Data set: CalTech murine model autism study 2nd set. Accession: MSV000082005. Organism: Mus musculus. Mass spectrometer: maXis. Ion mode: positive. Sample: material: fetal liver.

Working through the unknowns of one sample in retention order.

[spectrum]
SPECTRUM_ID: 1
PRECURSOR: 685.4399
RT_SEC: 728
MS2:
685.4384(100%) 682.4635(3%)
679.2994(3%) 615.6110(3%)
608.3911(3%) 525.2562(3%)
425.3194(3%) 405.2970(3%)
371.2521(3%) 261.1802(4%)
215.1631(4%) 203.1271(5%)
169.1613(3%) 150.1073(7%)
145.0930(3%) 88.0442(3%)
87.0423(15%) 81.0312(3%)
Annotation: Tentative composition C42H63NaO4P+. This ion alone may not settle the call.

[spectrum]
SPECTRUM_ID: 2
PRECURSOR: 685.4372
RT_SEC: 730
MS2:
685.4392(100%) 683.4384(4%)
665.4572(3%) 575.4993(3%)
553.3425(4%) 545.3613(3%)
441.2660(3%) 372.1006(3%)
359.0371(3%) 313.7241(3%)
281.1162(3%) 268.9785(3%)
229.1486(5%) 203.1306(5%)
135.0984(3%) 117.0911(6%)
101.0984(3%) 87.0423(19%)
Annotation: Tentative composition C42H63NaO4P+. This ion alone may not settle the call.

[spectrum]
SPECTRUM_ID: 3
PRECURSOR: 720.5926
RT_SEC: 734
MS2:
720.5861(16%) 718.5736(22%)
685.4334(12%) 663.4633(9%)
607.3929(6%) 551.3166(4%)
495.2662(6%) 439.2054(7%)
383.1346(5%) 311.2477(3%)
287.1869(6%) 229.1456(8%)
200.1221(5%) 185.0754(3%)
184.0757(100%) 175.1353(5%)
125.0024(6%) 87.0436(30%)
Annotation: Fragments: 229.1456 C12H21O4+, 184.0757 C12H10NO+, 87.0436 C4H7O2+. C40H83NO7P+; most likely C40H82NO7P as [M+H]+. No structure assigned. Class: Glycerophospholipids.

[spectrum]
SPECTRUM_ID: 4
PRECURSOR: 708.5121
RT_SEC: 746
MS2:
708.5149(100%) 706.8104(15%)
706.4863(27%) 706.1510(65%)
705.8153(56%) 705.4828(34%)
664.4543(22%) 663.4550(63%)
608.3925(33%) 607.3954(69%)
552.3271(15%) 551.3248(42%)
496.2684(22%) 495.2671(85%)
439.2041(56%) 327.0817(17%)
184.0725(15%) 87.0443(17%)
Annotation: Neutral losses: C2H7N to 663.4550. No confident formula. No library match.

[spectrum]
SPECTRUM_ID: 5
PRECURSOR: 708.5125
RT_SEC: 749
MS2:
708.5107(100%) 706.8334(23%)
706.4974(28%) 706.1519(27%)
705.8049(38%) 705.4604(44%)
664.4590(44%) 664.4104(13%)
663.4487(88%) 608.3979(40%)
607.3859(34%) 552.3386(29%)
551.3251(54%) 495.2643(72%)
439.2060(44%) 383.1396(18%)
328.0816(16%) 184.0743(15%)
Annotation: Candidate ion formulas, none certain: C37H76NO7P2+, score 0.12. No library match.

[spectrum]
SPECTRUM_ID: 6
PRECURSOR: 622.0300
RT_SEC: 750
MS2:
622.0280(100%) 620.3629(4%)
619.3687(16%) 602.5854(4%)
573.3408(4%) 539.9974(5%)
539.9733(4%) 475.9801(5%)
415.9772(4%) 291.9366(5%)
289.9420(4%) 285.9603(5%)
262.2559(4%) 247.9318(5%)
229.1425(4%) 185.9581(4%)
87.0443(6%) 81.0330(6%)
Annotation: No confident formula. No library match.

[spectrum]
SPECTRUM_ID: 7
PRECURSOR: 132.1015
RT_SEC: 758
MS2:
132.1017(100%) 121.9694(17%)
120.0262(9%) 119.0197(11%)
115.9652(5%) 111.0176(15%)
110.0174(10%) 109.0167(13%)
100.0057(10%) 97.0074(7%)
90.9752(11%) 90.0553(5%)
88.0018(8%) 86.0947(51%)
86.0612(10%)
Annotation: Neutral losses: C3H6 to 90.0553. Assigned ions: 90.0553 C3H8NO2+, 86.0612 C4H8NO+. C6H14NO2+; most likely C6H13NO2 as [M+H]+. No structure assigned.

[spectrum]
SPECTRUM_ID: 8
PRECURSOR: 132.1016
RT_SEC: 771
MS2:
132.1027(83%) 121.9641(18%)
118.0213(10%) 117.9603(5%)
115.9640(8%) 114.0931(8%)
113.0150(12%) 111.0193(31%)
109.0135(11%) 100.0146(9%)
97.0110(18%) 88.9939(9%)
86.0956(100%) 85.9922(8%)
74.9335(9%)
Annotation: Neutral losses: CH2O2 to 86.0956. C6H14NO2+; most likely C6H13NO2 as [M+H]+. No structure assigned.

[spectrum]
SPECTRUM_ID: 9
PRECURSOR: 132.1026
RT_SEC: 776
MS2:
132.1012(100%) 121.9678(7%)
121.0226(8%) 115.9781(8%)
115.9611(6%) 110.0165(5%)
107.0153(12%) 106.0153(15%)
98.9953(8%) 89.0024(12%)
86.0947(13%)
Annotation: Tentative composition C6H14NO2+.

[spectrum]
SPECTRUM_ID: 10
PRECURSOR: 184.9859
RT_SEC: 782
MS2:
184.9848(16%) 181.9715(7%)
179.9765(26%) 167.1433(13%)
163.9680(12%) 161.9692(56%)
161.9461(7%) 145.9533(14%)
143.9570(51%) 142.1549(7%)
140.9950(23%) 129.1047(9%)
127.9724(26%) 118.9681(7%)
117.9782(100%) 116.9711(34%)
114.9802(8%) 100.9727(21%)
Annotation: Reads as inorganic or metal-containing ion.

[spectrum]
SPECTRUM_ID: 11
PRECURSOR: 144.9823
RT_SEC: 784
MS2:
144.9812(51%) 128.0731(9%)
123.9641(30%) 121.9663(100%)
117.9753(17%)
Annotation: Reads as inorganic or metal-containing ion.

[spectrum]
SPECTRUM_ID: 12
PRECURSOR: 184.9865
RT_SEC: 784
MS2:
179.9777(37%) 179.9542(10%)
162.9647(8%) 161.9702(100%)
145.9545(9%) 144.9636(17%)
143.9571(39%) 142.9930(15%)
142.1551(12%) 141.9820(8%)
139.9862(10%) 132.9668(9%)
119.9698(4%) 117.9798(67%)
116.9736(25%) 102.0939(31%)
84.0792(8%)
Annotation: Reads as inorganic or metal-containing ion.

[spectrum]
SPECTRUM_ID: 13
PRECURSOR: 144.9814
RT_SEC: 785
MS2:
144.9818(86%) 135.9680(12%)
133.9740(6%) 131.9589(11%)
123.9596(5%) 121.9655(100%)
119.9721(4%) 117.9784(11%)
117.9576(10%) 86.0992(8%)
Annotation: Reads as inorganic or metal-containing ion.

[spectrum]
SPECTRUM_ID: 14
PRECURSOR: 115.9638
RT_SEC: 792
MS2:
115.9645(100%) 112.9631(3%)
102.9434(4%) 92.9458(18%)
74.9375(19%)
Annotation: Reads as inorganic or metal-containing ion.

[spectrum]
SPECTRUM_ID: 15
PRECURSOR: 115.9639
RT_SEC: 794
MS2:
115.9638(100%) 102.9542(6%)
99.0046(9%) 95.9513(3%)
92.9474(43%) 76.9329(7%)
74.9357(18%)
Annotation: Reads as inorganic or metal-containing ion.

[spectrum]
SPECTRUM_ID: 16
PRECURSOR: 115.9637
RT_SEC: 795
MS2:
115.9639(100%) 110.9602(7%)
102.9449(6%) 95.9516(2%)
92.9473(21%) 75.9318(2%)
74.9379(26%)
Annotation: Reads as inorganic or metal-containing ion.

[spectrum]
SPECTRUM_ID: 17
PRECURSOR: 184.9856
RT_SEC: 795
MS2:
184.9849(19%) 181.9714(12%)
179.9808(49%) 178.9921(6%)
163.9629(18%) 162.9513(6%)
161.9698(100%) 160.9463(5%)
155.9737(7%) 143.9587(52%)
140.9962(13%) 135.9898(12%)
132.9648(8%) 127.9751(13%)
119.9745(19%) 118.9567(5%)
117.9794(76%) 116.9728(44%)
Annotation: Reads as inorganic or metal-containing ion.

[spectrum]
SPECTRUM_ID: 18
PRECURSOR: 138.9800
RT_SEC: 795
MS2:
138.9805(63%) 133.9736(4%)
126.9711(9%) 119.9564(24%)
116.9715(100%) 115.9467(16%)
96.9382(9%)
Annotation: Reads as inorganic or metal-containing ion. This scan alone may not settle the call.

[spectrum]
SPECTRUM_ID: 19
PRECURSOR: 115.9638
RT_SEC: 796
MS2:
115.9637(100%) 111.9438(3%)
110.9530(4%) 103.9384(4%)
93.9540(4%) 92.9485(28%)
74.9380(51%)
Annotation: Reads as inorganic or metal-containing ion.

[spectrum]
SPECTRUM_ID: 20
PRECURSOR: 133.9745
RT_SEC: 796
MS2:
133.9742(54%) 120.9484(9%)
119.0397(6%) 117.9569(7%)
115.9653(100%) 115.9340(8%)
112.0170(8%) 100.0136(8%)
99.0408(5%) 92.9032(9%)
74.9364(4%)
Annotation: Reads as inorganic or metal-containing ion. This scan alone may not settle the call.

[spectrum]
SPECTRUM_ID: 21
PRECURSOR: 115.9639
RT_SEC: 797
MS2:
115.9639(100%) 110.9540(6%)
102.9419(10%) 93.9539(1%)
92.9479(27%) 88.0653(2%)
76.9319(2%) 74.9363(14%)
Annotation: Reads as inorganic or metal-containing ion.

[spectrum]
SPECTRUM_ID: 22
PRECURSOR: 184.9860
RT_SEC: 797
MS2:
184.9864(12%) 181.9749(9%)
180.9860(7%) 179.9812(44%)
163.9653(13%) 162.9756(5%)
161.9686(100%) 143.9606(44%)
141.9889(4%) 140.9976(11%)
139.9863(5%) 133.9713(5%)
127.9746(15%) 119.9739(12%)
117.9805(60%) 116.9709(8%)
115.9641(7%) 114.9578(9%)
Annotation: Reads as inorganic or metal-containing ion.

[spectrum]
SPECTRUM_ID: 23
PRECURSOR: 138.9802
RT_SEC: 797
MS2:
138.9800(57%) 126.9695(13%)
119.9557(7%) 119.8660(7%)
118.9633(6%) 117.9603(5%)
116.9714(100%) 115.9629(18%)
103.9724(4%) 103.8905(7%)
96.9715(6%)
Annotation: Reads as inorganic or metal-containing ion.

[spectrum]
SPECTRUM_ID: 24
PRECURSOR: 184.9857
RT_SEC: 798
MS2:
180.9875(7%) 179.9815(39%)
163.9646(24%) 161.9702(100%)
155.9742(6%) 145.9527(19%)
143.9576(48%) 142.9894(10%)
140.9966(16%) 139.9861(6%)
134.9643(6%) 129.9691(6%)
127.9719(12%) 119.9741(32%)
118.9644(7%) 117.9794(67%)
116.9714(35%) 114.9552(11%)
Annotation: Reads as inorganic or metal-containing ion.

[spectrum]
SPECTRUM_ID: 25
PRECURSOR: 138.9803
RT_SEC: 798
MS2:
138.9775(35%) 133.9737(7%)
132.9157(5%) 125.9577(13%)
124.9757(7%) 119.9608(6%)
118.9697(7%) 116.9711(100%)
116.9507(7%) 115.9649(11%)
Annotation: Reads as inorganic or metal-containing ion.
